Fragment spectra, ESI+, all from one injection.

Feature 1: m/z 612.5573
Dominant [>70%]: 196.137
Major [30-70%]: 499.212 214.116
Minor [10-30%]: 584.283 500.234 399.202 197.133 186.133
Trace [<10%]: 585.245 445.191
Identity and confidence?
Best ion formula, uncertain: C37H74NO5+. Some main peaks are unassigned, so the spectrum may be mixed. It comes off at 10.2 min.

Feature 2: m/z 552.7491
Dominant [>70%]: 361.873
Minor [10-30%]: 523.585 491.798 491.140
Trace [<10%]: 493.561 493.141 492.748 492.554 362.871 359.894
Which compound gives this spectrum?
Reads as inorganic or metal-containing ion. (p = 0.65). It comes off at 18.6 min.

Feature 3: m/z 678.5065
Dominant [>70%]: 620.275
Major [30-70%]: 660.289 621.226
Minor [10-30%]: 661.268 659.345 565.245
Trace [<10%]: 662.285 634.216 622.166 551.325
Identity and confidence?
Best ion formula, uncertain: C36H73NO8P+. Some main peaks are unassigned, so the spectrum may be mixed. It comes off at 10.1 min.

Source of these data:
Sample origin: Fungi
Acquired on: amaZon X
Preparation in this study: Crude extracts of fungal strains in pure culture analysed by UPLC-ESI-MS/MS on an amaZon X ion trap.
This injection: setting: root endosphere isolate; material: crude extract of pure fungal culture; method: UPLC-ESI-MS/MS, amaZon X
Data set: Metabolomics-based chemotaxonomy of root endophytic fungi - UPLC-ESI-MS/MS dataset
